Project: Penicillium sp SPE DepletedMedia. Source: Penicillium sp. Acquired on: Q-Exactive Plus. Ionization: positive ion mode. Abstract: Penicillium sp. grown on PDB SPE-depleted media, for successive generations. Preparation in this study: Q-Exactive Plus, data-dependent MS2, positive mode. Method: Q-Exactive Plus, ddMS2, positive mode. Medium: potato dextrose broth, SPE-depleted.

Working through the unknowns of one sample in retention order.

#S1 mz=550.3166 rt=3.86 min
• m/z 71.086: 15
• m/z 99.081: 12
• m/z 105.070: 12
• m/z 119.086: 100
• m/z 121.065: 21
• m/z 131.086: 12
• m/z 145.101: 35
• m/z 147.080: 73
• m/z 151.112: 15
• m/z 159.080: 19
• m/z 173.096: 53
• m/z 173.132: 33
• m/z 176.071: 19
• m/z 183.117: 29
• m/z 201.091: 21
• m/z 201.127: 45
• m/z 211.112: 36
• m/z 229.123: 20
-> Small ions: 151.112 C10H15O+, 145.101 C11H13+, 131.086 C10H11+, 121.065 C8H9O+, 119.086 C9H11+, 105.070 C8H9+, 99.081 C6H11O+, 71.086 C5H11+.

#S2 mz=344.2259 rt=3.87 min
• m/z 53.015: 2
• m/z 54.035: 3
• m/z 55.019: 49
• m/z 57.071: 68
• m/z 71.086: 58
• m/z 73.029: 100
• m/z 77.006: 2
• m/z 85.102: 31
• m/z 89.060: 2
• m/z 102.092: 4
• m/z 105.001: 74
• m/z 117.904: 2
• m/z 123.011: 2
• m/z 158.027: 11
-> Small ions: 85.102 C6H13+, 73.029 C3H5O2+, 71.086 C5H11+.

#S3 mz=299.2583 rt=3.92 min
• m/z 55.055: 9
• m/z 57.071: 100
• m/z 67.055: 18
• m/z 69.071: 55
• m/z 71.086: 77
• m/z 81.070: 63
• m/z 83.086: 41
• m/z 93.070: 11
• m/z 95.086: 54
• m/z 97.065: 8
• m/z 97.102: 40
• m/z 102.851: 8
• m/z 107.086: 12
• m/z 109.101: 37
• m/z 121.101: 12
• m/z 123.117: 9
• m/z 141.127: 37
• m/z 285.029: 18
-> Small ions: 123.117 C9H15+, 109.101 C8H13+, 97.102 C7H13+, 97.065 C6H9O+, 95.086 C7H11+, 93.070 C7H9+, 83.086 C6H11+, 81.070 C6H9+, 71.086 C5H11+, 69.071 C5H9+, 67.055 C5H7+.

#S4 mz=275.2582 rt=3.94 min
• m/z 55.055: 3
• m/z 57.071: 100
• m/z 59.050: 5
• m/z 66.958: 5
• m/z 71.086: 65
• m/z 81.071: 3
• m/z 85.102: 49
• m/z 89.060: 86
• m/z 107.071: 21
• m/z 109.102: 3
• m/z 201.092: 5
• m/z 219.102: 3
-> Small ions: 107.071 C4H11O3+, 89.060 C4H9O2+, 85.102 C6H13+, 71.086 C5H11+. Commonly read as 89.060 (polyethylene glycol unit), though other structures fit.

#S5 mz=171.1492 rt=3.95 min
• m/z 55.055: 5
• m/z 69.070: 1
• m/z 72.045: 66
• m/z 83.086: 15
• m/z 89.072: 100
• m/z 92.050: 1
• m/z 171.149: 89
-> Small ions: 89.072 C3H9N2O+, 83.086 C6H11+, 72.045 C3H6NO+.

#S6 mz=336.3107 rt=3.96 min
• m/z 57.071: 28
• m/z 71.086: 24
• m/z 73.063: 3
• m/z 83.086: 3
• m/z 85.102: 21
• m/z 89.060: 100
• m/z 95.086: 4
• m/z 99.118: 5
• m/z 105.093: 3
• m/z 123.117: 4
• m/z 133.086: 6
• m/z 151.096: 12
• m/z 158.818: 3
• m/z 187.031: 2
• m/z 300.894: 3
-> Small ions: 133.086 C6H13O3+, 89.060 C4H9O2+, 85.102 C6H13+, 71.086 C5H11+. Commonly read as 89.060 (polyethylene glycol unit), though other structures fit.

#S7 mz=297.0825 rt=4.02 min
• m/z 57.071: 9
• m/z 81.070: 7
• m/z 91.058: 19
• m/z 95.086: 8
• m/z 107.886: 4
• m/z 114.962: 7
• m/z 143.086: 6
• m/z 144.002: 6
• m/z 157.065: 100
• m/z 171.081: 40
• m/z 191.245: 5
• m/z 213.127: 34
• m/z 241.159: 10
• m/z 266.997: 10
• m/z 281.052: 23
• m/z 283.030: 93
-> Reads as metal adduct ion. A better scan would help confirm this.

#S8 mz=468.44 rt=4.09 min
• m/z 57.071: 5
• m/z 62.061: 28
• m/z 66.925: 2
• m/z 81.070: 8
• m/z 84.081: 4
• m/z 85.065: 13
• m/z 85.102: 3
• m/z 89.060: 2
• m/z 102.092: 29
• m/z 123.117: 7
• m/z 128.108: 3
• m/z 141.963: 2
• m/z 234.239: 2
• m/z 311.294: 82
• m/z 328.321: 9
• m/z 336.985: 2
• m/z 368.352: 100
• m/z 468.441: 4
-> Small ions: 123.117 C9H15+, 102.092 C5H12NO+, 85.065 C5H9O+, 81.070 C6H9+, 62.061 C2H8NO+.
